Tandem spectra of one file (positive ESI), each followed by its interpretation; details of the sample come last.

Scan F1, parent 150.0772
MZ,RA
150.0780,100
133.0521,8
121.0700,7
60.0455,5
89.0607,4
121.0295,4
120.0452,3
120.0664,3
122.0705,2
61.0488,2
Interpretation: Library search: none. No formula scored well. Low-mass fragments fit 120.0664 C4H10NO3+, 89.0607 C4H9O2+. Possible markers: 89.0607 (polyethylene glycol unit). Retention time: 3.7 min.

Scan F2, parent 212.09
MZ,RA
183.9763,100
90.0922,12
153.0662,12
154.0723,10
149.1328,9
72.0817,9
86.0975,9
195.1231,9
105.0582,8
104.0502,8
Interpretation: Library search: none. No formula scored well. Low-mass fragments fit 90.0922 C4H12NO+, 86.0975 C5H12N+, 72.0817 C4H10N+. Retention time: 2.2 min.

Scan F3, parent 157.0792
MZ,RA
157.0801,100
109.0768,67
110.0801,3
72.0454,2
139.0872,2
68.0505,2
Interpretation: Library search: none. No formula scored well. Low-mass fragments fit 109.0768 C6H9N2+. Retention time: 4.4 min.

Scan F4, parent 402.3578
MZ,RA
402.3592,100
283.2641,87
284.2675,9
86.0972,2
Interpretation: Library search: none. No formula scored well. Retention time: 3.6 min.

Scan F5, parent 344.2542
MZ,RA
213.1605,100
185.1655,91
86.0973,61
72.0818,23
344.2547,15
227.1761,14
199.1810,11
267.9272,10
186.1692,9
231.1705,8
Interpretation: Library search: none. No formula scored well. Low-mass fragments fit 86.0973 C5H12N+, 72.0818 C4H10N+. Retention time: 3.2 min.

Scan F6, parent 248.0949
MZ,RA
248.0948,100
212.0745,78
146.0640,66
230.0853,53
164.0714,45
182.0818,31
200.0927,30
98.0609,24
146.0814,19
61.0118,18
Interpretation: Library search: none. No formula scored well. Low-mass fragments fit 146.0814 C6H12NO3+, 98.0609 C5H8NO+. Retention time: 3.3 min.

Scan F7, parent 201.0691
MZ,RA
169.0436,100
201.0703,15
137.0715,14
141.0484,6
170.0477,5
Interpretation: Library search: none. No formula scored well. Low-mass fragments fit 137.0715 C7H9N2O+. Retention time: 1.9 min.

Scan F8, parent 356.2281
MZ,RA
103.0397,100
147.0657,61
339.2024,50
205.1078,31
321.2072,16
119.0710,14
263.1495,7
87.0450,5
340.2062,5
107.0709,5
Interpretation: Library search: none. No formula scored well. Low-mass fragments fit 119.0710 C5H11O3+, 103.0397 C4H7O3+, 87.0450 C4H7O2+. Retention time: 2.4 min.

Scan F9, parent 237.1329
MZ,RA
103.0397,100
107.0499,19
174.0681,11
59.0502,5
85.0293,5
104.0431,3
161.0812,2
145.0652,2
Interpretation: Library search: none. No formula scored well. Low-mass fragments fit 107.0499 C7H7O+, 103.0397 C4H7O3+. Retention time: 3.4 min.

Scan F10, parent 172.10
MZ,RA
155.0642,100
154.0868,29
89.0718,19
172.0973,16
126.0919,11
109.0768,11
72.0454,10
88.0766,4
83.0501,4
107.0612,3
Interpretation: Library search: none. No formula scored well. Retention time: 2.9 min.

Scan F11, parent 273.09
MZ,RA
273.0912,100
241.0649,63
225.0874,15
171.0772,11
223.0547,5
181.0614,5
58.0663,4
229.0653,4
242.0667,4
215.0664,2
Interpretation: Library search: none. No formula scored well. Low-mass fragments fit 171.0772 C7H11N2O3+. Retention time: 3.1 min.

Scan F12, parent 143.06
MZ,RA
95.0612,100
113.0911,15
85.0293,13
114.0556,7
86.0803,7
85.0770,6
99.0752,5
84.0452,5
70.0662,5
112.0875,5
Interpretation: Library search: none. No formula scored well. Low-mass fragments fit 114.0556 C5H8NO2+, 95.0612 C5H7N2+, 85.0293 C4H5O2+, 84.0452 C4H6NO+. Retention time: 2.3 min.

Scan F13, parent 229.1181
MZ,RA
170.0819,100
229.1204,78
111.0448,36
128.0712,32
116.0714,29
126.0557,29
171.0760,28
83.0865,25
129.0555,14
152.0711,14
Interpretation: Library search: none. No formula scored well. Low-mass fragments fit 170.0819 C8H12NO3+, 129.0555 C6H9O3+, 128.0712 C6H10NO2+, 126.0557 C6H8NO2+, 116.0714 C5H10NO2+, 111.0448 C6H7O2+, 83.0865 C6H11+. Retention time: 3.0 min.

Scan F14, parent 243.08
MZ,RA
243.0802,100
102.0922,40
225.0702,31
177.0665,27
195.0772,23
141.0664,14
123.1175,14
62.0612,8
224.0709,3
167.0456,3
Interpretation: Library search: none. No formula scored well. Low-mass fragments fit 141.0664 C6H9N2O2+, 123.1175 C9H15+, 102.0922 C5H12NO+. Retention time: 4.2 min.

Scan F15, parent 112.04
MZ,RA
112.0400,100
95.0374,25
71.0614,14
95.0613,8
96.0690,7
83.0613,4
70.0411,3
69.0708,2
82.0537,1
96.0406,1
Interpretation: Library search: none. No formula scored well. Retention time: 4.5 min.

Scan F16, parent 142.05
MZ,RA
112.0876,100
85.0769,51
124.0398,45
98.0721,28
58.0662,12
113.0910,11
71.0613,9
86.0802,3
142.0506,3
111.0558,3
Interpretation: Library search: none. No formula scored well. Low-mass fragments fit 124.0398 C6H6NO2+. Retention time: 4.0 min.

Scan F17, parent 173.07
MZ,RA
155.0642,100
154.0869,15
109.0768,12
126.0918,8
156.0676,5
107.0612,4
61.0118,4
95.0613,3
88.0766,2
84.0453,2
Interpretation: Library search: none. No formula scored well. Low-mass fragments fit 109.0768 C6H9N2+. Retention time: 2.9 min.

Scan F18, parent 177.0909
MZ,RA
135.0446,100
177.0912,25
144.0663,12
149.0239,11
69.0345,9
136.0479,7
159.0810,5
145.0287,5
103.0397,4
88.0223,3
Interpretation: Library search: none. No formula scored well. Low-mass fragments fit 69.0345 C4H5O+. Retention time: 2.3 min.

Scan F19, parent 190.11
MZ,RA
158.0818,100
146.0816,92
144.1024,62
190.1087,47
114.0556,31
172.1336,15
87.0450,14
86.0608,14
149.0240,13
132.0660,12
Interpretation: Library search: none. No formula scored well. Low-mass fragments fit 114.0556 C5H8NO2+, 87.0450 C4H7O2+, 86.0608 C4H8NO+. Retention time: 2.4 min.

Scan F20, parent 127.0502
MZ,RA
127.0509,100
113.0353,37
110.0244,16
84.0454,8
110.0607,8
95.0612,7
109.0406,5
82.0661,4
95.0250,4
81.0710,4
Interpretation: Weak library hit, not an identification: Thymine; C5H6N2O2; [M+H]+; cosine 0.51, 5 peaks. No formula scored well. Low-mass fragments fit 113.0353 C4H5N2O2+, 110.0244 C5H4NO2+, 109.0406 C5H5N2O+, 95.0612 C5H7N2+, 95.0250 C4H3N2O+, 84.0454 C4H6NO+. Possible markers: 84.0454 (glutamate or glutamine fragment). Retention time: 2.2 min.

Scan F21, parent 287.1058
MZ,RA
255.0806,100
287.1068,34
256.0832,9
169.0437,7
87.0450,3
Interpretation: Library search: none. No formula scored well. Retention time: 2.4 min.

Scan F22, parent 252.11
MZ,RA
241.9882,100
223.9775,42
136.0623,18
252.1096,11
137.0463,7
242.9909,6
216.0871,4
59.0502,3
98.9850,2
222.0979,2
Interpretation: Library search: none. No formula scored well. Low-mass fragments fit 137.0463 C5H5N4O+, 136.0623 C5H6N5+. Possible markers: 136.0623 (protonated adenine). Retention time: 4.0 min.

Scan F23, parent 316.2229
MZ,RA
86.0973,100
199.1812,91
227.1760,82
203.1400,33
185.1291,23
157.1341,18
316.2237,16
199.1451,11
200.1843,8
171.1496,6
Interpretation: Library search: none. No formula scored well. Low-mass fragments fit 157.1341 C8H17N2O+, 86.0973 C5H12N+. Possible markers: 86.0973 (leucine or isoleucine immonium). Retention time: 3.7 min.

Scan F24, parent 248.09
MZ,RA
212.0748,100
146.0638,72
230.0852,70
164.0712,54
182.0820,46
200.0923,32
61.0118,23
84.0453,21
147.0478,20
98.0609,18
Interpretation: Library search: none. No formula scored well. Low-mass fragments fit 98.0609 C5H8NO+, 84.0453 C4H6NO+. Possible markers: 84.0453 (glutamate or glutamine fragment). Retention time: 3.9 min.

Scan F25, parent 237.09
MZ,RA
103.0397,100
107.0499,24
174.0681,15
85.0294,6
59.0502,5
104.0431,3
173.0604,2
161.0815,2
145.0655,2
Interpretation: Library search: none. No formula scored well. Low-mass fragments fit 107.0499 C7H7O+, 103.0397 C4H7O3+, 85.0294 C4H5O2+. Retention time: 3.5 min.

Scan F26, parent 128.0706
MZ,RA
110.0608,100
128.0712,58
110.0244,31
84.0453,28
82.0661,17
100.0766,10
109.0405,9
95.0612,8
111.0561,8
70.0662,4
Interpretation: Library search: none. No formula scored well. Low-mass fragments fit 110.0608 C6H8NO+, 100.0766 C5H10NO+, 84.0453 C4H6NO+, 82.0661 C5H8N+. Possible markers: 84.0453 (glutamate or glutamine fragment). Retention time: 2.5 min.

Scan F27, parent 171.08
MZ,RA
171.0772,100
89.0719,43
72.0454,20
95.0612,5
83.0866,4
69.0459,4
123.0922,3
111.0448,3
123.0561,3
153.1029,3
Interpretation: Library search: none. No formula scored well. Low-mass fragments fit 83.0866 C6H11+. Retention time: 3.5 min.

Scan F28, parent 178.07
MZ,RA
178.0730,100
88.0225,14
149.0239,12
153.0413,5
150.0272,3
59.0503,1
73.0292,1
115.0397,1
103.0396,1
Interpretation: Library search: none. No formula scored well. Low-mass fragments fit 115.0397 C5H7O3+, 73.0292 C3H5O2+. Retention time: 3.3 min.

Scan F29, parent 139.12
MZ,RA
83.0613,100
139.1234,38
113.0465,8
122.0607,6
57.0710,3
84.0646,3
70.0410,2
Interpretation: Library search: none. No formula scored well. Retention time: 2.3 min.

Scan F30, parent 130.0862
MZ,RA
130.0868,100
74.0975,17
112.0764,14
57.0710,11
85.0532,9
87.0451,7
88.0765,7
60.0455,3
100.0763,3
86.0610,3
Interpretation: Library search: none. No formula scored well. Low-mass fragments fit 112.0764 C6H10NO+, 100.0763 C5H10NO+, 88.0765 C4H10NO+, 87.0451 C4H7O2+, 86.0610 C4H8NO+, 74.0975 C4H12N+. Retention time: 3.1 min.

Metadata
Species: Avena barbata
Mass spectrometer: Q Exactive
Preparation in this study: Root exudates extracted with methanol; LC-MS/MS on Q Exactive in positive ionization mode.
This injection: time: 6 weeks; extract: methanol; material: root exudate; method: positive mode, MS/MS, Q Exactive; setting: hydroponic culture
Dataset: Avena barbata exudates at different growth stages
